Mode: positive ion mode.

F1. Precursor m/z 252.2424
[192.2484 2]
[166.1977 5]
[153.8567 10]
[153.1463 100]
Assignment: Ion formula C15H30N3+; adduct and structure open. This scan alone may not settle the call. Much of the strong signal is not assigned to this ion. RT = 4004 s

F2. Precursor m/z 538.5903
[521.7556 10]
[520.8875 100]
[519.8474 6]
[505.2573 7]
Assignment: Best ion formula, uncertain: C36H76NO+. RT = 4005 s

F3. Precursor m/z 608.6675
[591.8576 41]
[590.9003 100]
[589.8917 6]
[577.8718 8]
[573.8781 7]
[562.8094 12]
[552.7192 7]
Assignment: Best ion formula, uncertain: C41H86NO+. RT = 4005 s

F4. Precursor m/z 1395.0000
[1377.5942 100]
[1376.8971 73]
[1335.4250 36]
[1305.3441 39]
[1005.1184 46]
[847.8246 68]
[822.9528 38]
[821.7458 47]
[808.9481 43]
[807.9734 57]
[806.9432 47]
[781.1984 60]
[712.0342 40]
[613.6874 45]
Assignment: Best ion formula, uncertain: C75H146NO17P2+. Much of the strong signal is not assigned to this ion. RT = 4009 s

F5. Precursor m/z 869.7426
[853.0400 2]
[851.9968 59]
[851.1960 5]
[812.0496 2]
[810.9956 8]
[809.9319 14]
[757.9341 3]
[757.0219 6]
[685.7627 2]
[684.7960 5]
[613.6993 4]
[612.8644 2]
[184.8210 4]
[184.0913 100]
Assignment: Best ion formula, uncertain: C51H102N2O6P+. This scan alone may not settle the call. Much of the strong signal is not assigned to this ion. RT = 4012 s

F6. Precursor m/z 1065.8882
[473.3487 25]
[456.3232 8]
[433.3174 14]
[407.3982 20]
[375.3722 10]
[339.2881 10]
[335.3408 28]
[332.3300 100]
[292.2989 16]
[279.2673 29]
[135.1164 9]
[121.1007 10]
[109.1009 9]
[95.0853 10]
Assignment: By mass alone: 135.1164 C10H15+, 121.1007 C9H13+, 109.1009 C8H13+, 95.0853 C7H11+. No confident formula. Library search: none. RT = 4012 s

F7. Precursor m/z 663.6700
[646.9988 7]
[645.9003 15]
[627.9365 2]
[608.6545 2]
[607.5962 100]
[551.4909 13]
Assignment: Likely inorganic or metal-containing ion. Estimated probability 0.65. RT = 4012 s

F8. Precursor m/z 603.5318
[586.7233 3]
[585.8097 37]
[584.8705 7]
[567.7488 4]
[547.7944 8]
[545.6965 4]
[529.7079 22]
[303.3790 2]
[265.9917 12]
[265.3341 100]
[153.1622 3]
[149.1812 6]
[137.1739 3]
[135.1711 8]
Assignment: Ion formula C39H71O4+; adduct and structure open. This scan alone may not settle the call. RT = 4015 s

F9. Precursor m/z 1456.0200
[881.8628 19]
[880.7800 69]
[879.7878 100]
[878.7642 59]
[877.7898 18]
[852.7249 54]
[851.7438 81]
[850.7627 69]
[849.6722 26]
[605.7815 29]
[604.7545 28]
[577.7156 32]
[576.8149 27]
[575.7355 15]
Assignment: Best ion formula, uncertain: C81H149O17P2+. Another ion of the same compound would help confirm this. Much of the strong signal is not assigned to this ion. RT = 4019 s

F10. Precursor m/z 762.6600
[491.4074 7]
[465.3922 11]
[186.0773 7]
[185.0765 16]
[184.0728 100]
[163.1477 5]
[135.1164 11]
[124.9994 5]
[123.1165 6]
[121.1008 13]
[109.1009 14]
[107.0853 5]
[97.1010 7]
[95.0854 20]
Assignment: By mass alone: 135.1164 C10H15+, 123.1165 C9H15+, 121.1008 C9H13+, 109.1009 C8H13+, 107.0853 C8H11+, 97.1010 C7H13+, 95.0854 C7H11+. No confident formula. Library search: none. RT = 4023 s

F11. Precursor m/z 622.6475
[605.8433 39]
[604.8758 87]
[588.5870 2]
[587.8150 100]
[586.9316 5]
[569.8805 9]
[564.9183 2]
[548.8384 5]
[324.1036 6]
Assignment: Best ion formula, uncertain: C41H84NO2+. This scan alone may not settle the call. Much of the strong signal is not assigned to this ion. RT = 4025 s

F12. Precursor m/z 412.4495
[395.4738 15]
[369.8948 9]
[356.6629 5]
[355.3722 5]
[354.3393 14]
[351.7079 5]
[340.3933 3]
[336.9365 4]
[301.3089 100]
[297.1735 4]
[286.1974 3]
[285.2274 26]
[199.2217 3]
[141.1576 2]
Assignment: Ion formula C27H58NO+; adduct and structure open. This scan alone may not settle the call. Much of the strong signal is not assigned to this ion. RT = 4025 s

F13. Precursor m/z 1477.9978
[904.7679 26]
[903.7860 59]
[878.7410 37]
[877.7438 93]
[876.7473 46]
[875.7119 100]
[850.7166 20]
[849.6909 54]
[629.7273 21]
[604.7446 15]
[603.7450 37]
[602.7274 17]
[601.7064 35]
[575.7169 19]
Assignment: Best ion formula, uncertain: C81H148NaO17P2+. This scan alone may not settle the call. Much of the strong signal is not assigned to this ion. RT = 4026 s

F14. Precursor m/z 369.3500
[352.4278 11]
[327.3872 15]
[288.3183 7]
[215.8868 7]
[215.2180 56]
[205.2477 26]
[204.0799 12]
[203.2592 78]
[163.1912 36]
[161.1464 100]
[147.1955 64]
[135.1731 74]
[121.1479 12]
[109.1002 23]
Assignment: Ion formula C27H45+; adduct and structure open. This scan alone may not settle the call. Much of the strong signal is not assigned to this ion. RT = 4027 s

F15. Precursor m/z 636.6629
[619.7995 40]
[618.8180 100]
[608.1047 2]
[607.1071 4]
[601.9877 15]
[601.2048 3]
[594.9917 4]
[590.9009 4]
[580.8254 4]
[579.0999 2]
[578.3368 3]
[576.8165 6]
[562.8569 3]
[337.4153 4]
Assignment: Ion formula C42H86NO2+; adduct and structure open. This scan alone may not settle the call. RT = 4030 s

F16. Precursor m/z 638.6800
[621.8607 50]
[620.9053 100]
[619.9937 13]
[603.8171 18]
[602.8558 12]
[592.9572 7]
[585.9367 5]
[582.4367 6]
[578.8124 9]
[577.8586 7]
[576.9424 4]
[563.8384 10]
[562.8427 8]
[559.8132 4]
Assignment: Likely inorganic or metal-containing ion. Estimated probability 0.65. RT = 4031 s

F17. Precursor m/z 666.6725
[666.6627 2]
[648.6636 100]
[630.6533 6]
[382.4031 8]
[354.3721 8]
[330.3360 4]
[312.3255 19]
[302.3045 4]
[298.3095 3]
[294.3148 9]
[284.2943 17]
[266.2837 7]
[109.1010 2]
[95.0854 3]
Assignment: Tentatively the lipid Cer 43:0;O2 (C43H87NO3, [M+H]+). Estimated probability 0.53. RT = 4032 s.
Fragment ions: m/z 648.6636 C43H86NO2+ loss of H2O | m/z 630.6533 C43H84NO+ loss of 2 H2O | m/z 382.4031 C25H52NO+ | m/z 354.3721 C23H48NO+ | m/z 312.3255 C20H42NO+ | m/z 294.3148 C20H40N+ | m/z 284.2943 C18H38NO+ | m/z 266.2837 C18H36N+

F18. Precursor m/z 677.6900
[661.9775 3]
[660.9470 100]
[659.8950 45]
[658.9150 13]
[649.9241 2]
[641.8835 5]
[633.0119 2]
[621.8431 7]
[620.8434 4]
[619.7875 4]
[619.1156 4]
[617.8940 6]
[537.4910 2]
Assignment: Likely inorganic or metal-containing ion. Estimated probability 0.65. RT = 4033 s

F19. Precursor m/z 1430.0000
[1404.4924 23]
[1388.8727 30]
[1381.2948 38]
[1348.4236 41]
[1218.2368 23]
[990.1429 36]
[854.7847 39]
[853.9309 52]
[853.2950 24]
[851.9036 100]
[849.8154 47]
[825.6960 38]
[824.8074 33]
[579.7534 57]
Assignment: Best ion formula, uncertain: C79H147O17P2+. Another ion of the same compound would help confirm this. Much of the strong signal is not assigned to this ion. RT = 4036 s

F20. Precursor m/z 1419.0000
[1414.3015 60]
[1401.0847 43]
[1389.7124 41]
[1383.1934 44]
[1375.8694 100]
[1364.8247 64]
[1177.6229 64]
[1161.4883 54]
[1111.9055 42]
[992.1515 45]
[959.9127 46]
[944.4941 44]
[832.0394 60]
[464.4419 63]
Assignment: Best ion formula, uncertain: C77H146NO17P2+. Much of the strong signal is not assigned to this ion. RT = 4036 s

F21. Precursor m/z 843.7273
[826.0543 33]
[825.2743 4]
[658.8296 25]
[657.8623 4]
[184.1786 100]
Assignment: Ion formula C49H100N2O6P+; adduct and structure open. This scan alone may not settle the call. Much of the strong signal is not assigned to this ion. RT = 4040 s

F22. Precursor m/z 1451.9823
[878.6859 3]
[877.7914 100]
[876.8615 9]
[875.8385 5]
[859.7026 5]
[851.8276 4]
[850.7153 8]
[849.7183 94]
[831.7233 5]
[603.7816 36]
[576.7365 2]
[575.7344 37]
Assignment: Best ion formula, uncertain: C79H146NaO17P2+. This scan alone may not settle the call. Much of the strong signal is not assigned to this ion. RT = 4040 s

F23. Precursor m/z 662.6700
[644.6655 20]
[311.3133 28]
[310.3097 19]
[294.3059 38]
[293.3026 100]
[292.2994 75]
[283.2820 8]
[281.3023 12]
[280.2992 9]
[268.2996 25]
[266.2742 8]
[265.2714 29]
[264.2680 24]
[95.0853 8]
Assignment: Best ion formula, uncertain: C44H86NO2+. What was isolated is the M+2 isotope of that ion. RT = 4042 s

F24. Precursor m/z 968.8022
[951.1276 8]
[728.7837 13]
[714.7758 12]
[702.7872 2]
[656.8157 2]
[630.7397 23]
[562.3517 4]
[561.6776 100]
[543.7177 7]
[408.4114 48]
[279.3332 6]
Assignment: Best ion formula, uncertain: C57H111NO8P+. This scan alone may not settle the call. RT = 4045 s

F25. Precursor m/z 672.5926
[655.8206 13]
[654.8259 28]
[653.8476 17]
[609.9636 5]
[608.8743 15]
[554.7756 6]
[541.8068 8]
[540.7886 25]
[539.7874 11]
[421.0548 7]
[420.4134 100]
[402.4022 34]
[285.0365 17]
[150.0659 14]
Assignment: Likely inorganic or metal-containing ion. Estimated probability 0.65. RT = 4046 s

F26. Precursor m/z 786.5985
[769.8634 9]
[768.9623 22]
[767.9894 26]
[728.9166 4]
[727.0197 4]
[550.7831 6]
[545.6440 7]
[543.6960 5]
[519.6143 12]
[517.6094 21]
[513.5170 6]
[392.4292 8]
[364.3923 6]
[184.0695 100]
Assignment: Best ion formula, uncertain: C44H85NO8P+. RT = 4046 s

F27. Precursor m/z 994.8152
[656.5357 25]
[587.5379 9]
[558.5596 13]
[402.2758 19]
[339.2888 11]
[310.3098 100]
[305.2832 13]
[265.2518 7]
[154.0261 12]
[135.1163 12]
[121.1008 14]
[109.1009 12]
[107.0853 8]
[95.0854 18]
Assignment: Ion C59H113NO8P+, likely [M+H]+ of C59H112NO8P; structure open. Estimated probability 0.77. RT = 4053 s.
Fragment ions: m/z 656.5357 C38H75NO5P+ | m/z 587.5379 C39H71O3+ | m/z 558.5596 C38H72NO+ | m/z 402.2758 C21H41NO4P+ | m/z 339.2888 C21H39O3+ | m/z 310.3098 C20H40NO+ | m/z 305.2832 C21H37O+ | m/z 265.2518 C18H33O+ | m/z 154.0261 C3H9NO4P+ | m/z 135.1163 C10H15+ | m/z 121.1008 C9H13+ | m/z 109.1009 C8H13+ | m/z 107.0853 C8H11+ | m/z 95.0854 C7H11+
Structure candidates for C59H112NO8P [M+H]+, most likely first: CCCCCCC=CCCCCCCCCCC(=O)OC(COC=CCCCCCCC=CCCCCCCCC)COP(=O)(O)OCCNC(=O)CCCCCCCCCCCCCCCCC (0.30) | none of these (0.70)

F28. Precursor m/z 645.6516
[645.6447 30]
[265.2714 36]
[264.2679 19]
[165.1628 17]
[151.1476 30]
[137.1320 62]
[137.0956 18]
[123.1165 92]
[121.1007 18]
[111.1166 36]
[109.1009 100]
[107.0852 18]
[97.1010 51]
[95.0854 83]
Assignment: Best ion formula, uncertain: C44H85O2+. Estimated probability 0.64. RT = 4053 s.
Fragment ions: m/z 165.1628 C12H21+ | m/z 151.1476 C11H19+ | m/z 137.1320 C10H17+ | m/z 137.0956 C9H13O+ | m/z 123.1165 C9H15+ | m/z 121.1007 C9H13+ | m/z 111.1166 C8H15+ | m/z 109.1009 C8H13+ | m/z 107.0852 C8H11+ | m/z 97.1010 C7H13+ | m/z 95.0854 C7H11+

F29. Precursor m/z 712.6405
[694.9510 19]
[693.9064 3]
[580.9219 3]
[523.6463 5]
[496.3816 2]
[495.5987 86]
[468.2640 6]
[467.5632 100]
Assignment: Ion formula C43H86NO6+; adduct and structure open. This scan alone may not settle the call. RT = 4056 s

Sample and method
Source: Homo sapiens
MS platform: LTQ Orbitrap Velos
Study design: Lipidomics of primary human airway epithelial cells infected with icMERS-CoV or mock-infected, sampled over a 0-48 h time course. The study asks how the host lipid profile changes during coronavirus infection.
Time: 36 h
Material: primary human airway epithelial cells
Method: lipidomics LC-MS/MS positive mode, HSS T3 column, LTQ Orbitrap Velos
Treatment: icMERS-CoV infection
Project: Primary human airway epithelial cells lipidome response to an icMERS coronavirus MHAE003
